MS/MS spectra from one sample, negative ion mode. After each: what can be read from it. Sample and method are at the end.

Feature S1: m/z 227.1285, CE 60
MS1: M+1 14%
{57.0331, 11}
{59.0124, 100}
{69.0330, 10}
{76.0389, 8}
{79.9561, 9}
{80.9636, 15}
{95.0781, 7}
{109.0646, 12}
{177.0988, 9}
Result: Best ion formula, uncertain: C12H19O4-. Retention 3.6 min.

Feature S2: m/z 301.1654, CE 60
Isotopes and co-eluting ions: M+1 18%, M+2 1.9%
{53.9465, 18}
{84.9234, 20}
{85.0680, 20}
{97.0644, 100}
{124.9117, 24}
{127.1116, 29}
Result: Best ion formula, uncertain: C15H25O6-. Retention 3.6 min.

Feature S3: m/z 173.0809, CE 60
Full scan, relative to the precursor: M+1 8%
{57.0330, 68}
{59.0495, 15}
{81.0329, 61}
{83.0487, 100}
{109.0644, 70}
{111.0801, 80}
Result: C8H13O4-; most likely C8H14O4 as [M-H]-. No structure assigned. Much of the strong signal is not assigned to this ion. Retention 3.6 min.

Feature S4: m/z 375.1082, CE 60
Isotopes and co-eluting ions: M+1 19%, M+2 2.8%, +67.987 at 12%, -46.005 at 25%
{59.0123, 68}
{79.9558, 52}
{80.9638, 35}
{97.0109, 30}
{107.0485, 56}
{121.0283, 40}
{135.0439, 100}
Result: Best ion formula, uncertain: C19H19O8-. This ion alone may not settle the call. Much of the strong signal is not assigned to this ion. Retention 3.7 min.

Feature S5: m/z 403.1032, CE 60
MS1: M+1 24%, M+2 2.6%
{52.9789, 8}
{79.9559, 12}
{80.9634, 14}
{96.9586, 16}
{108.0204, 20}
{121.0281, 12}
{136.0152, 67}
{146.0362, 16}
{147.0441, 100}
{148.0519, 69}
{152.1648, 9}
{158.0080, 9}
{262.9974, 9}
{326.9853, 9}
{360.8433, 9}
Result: Best ion formula, uncertain: C20H19O9-. This ion alone may not settle the call. Retention 3.7 min.

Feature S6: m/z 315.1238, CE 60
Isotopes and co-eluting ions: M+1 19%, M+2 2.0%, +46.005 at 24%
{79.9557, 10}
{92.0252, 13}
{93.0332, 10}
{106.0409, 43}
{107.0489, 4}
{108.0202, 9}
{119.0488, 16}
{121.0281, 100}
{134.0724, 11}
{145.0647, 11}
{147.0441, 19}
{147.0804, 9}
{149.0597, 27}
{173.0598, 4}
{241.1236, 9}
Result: Best ion formula, uncertain: C18H19O5-. Retention 3.7 min.

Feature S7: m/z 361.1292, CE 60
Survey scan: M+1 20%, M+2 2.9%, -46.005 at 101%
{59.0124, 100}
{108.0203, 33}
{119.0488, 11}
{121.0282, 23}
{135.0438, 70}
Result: Best ion formula, uncertain: C19H21O7-. This ion alone may not settle the call. Retention 3.7 min.

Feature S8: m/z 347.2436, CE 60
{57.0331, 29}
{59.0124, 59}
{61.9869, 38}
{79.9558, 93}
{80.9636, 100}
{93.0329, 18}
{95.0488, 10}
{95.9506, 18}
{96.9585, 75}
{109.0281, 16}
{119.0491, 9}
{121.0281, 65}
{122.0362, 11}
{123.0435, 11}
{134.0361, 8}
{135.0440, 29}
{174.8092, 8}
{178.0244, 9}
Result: Low-mass fragments fit 134.0361 C6H4N3O-, 122.0362 C5H4N3O-. The spectrum may be mixed. Retention 3.7 min.

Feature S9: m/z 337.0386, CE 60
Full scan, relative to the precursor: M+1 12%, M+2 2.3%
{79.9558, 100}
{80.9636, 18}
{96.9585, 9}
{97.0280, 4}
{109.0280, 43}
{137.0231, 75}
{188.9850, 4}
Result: C15H13O7S-; most likely C15H14O7S as [M-H]-. No structure assigned. Retention 3.8 min.

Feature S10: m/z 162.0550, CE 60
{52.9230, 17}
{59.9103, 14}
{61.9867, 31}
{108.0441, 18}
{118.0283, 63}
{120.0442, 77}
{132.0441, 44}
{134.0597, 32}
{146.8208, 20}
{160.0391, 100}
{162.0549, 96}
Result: Precursor loses CO to 134.0597, CH2O to 132.0441, C2H2O to 120.0442. Retention 3.8 min.

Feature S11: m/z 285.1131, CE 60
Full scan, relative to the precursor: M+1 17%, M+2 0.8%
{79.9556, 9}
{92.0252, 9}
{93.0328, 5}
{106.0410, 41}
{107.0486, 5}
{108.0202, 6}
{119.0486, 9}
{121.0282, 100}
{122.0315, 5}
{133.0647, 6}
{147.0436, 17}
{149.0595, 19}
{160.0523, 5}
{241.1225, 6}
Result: Best ion formula, uncertain: C17H17O4-. Retention 3.8 min.

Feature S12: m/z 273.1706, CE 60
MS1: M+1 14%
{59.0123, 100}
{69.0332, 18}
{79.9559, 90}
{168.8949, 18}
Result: C14H25O5-; most likely C14H26O5 as [M-H]-. No structure assigned. Much of the strong signal is not assigned to this ion. Retention 3.8 min.

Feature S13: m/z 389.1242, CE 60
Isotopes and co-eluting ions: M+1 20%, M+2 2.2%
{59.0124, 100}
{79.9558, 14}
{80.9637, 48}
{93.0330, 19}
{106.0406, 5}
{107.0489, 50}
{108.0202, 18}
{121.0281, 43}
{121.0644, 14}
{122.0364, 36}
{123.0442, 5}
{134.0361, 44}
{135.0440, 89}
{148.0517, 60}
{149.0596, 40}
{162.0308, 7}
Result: Best ion formula, uncertain: C20H21O8-. This ion alone may not settle the call. Retention 3.8 min.

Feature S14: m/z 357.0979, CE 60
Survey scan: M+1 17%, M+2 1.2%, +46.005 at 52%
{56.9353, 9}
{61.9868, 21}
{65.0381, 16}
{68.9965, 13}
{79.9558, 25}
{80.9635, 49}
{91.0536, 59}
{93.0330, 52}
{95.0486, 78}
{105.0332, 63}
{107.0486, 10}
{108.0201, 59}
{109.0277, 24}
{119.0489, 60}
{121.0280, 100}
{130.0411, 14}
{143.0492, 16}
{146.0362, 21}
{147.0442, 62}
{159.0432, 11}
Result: Best ion formula, uncertain: C19H17O7-. Much of the strong signal is not assigned to this ion. Retention 3.8 min.

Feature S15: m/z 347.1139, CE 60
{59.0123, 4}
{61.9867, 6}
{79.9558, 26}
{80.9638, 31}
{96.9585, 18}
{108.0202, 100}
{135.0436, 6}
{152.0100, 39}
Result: Best ion formula, uncertain: C18H19O7-. The spectrum may be mixed. Retention 3.8 min.

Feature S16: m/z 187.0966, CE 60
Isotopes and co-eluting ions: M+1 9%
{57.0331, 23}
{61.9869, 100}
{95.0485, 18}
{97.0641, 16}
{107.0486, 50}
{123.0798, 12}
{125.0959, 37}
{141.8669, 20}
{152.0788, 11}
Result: Best ion formula, uncertain: C9H15O4-. Much of the strong signal is not assigned to this ion. Retention 3.8 min.

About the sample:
Species: Rattus norvegicus
Acquired on: Thermo Q Exactive Orbitrap
Run details: time: 2 weeks; material: feces; treatment: Rhododendron molle extract; health: CCl4-induced liver fibrosis; dose: 0.315 g/kg body weight; sample source: RM
Project: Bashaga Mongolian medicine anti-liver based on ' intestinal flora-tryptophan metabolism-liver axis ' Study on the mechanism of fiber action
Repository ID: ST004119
